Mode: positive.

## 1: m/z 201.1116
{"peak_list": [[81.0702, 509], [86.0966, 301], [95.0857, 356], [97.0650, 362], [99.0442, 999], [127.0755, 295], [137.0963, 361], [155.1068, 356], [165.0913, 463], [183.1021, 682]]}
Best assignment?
Losses from the precursor: H2O to 183.1021, 2 H2O to 165.0913, CH2O2 to 155.1068, CH2O2 + H2O to 137.0963. Low-mass fragments fit 95.0857 C7H11+, 81.0702 C6H9+. Elutes at 98 s.

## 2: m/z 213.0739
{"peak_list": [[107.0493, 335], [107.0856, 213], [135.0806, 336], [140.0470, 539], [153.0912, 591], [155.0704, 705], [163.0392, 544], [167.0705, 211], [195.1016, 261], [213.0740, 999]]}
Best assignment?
Unknown. Elutes at 99 s.

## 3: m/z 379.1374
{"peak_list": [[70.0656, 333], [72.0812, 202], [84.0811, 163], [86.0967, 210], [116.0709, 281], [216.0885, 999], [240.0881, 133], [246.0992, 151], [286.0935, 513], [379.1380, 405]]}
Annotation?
Low-mass fragments fit 116.0709 C5H10NO2+, 86.0967 C5H12N+, 84.0811 C5H10N+, 72.0812 C4H10N+, 70.0656 C4H8N+. Possible markers: 86.0967 (leucine or isoleucine immonium), 84.0811 (lysine or pipecolate immonium), 70.0656 (proline immonium). Elutes at 99 s.

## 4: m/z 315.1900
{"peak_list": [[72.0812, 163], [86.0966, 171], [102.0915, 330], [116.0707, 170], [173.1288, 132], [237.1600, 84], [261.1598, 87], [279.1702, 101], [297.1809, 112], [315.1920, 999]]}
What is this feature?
Ion formula probably C15H27N2O5+. Elutes at 100 s.
Peak formulas, by exact mass: 72.0812 = C4H10N+; 86.0966 = C5H12N+; 102.0915 = C5H12NO+; 116.0707 = C5H10NO2+; 173.1288 = C8H17N2O2+; 237.1600 = C13H21N2O2+ loss of C2H6O3; 261.1598 = C15H21N2O2+ loss of 3 H2O; 279.1702 = C15H23N2O3+ loss of 2 H2O; 297.1809 = C15H25N2O4+ loss of H2O; 315.1920 = C15H27N2O5+ (precursor)

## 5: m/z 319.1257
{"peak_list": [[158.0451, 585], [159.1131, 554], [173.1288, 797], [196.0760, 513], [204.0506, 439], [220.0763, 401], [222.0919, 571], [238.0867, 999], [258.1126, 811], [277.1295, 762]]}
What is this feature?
Unassigned. Elutes at 101 s.

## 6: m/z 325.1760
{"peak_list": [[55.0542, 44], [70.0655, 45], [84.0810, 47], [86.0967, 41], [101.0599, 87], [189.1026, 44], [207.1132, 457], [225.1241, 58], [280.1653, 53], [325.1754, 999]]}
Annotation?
C16H25N2O5+; most likely C16H24N2O5 as [M+H]+. No structure assigned. This scan alone may not settle the call. Elutes at 102 s.
Peak formulas, by exact mass: 55.0542 = C4H7+; 70.0655 = C4H8N+; 84.0810 = C5H10N+; 86.0967 = C5H12N+; 101.0599 = C5H9O2+; 189.1026 = C11H13N2O+; 207.1132 = C11H15N2O2+; 225.1241 = C11H17N2O3+; 325.1754 = C16H25N2O5+ (precursor)

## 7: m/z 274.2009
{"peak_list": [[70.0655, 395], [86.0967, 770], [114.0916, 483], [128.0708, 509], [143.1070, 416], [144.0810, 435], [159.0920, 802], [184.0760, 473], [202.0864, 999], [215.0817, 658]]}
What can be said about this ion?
Low-mass fragments fit 86.0967 C5H12N+, 70.0655 C4H8N+. Possible markers: 70.0655 (proline immonium). Elutes at 102 s.

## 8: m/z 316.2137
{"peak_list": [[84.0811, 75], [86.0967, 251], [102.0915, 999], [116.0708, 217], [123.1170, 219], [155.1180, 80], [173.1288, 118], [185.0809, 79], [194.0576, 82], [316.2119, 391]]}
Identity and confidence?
C16H30NO5+; most likely C16H29NO5 as [M+H]+. No structure assigned. This scan alone may not settle the call. Elutes at 104 s.
Candidates for C16H29NO5 [M+H]+, with the chance of each: COC(=O)CCC(=O)OCCN1C(C)(C)CC(O)CC1(C)C: 0.32; C=C(CC(=O)OC)OOCCN1C(C)(C)CC(O)CC1(C)C: 0.04; something else: 0.64
Peak formulas, by exact mass: 84.0811 = C5H10N+; 86.0967 = C5H12N+; 102.0915 = C5H12NO+; 116.0708 = C5H10NO2+; 123.1170 = C9H15+; 185.0809 = C9H13O4+; 316.2119 = C16H30NO5+ (precursor)

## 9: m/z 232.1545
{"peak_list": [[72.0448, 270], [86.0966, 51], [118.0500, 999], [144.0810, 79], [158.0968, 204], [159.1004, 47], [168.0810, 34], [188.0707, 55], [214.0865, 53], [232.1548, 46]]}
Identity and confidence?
Ion formula probably C11H22NO4+. Elutes at 105 s.
Peak formulas, by exact mass: 72.0448 = C3H6NO+; 86.0966 = C5H12N+; 118.0500 = C4H8NO3+; 144.0810 = C10H10N+ loss of CH12O4; 232.1548 = C11H22NO4+ (precursor)

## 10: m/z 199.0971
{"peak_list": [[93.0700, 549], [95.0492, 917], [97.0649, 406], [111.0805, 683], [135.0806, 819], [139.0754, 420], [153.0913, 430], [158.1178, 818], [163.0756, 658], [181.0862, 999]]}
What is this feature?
Losses from the precursor: H2O to 181.0862, 2 H2O to 163.0756, CH2O2 to 153.0913, CH2O2 + H2O to 135.0806. Low-mass fragments fit 93.0700 C7H9+. Elutes at 106 s.

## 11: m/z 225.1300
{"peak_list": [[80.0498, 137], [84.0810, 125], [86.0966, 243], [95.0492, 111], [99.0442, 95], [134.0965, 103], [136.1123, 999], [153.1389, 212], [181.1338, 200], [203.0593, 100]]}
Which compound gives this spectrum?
Low-mass fragments fit 153.1389 C9H17N2+. Elutes at 106 s.

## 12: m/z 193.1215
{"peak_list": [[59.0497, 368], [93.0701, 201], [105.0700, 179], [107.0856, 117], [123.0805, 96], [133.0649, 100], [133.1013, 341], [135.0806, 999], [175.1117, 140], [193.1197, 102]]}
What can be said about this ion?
C12H17O2+; most likely C12H16O2 as [M+H]+. No structure assigned. Elutes at 106 s.
Peak formulas, by exact mass: 59.0497 = C3H7O+; 93.0701 = C7H9+; 105.0700 = C8H9+ loss of C4H8O2; 107.0856 = C8H11+ loss of C4H6O2; 123.0805 = C8H11O+ loss of C4H6O; 133.0649 = C9H9O+ loss of C3H8O; 133.1013 = C10H13+ loss of C2H4O2; 135.0806 = C9H11O+ loss of C3H6O; 175.1117 = C12H15O+ loss of H2O

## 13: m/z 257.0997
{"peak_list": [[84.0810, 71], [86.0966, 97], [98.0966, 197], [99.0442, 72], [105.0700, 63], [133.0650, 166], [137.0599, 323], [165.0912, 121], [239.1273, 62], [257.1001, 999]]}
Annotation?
[M+Na]+ of C11H14N4O2; best candidate, uncertain: epirizole, COc1cc(C)nc(-n2nc(C)cc2OC)n1. Elutes at 108 s.
Candidates for C11H14N4O2 [M+Na]+, with the chance of each: epirizole, COc1cc(C)nc(-n2nc(C)cc2OC)n1: 0.56; something else: 0.44
Peak formulas, by exact mass: 84.0810 = C5H10N+; 86.0966 = C5H12N+; 98.0966 = C6H12N+; 99.0442 = C5H7O2+; 105.0700 = C8H9+; 133.0650 = C9H9O+; 137.0599 = C8H9O2+; 257.1001 = C11H14N4NaO2+ (precursor)

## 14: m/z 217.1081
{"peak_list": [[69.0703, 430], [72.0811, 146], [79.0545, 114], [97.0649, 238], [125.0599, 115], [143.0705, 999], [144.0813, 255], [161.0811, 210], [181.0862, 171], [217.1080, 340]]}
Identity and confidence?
Ion formula probably C10H17O5+. Elutes at 108 s.
Peak formulas, by exact mass: 69.0703 = C5H9+; 79.0545 = C6H7+; 97.0649 = C6H9O+; 125.0599 = C7H9O2+ loss of C3H8O3; 143.0705 = C7H11O3+ loss of C3H6O2; 161.0811 = C7H13O4+ loss of C3H4O; 181.0862 = C10H13O3+ loss of 2 H2O; 217.1080 = C10H17O5+ (precursor)

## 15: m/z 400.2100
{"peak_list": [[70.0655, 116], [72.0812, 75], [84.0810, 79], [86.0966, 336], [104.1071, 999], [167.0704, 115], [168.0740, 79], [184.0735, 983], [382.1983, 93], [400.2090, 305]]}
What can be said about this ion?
Tentatively the lipid LPC 8:0;O (C16H34NO8P, [M+H]+). Elutes at 109 s.
Peak formulas, by exact mass: 70.0655 = C4H8N+; 72.0812 = C4H10N+; 84.0810 = C5H10N+; 86.0966 = C5H12N+; 104.1071 = C5H14NO+; 167.0704 = C9H11O3+; 184.0735 = C5H15NO4P+; 382.1983 = C16H33NO7P+ loss of H2O; 400.2090 = C16H35NO8P+ (precursor)

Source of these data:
Source: Homo sapiens
MS platform: Q Exactive
Clinical group: healthy
Method: C18 positive ESI, Q Exactive
Extract: ethanol-water (9:1)
Material: feces
Study: Amerindians UrbanizationGradient
Accession: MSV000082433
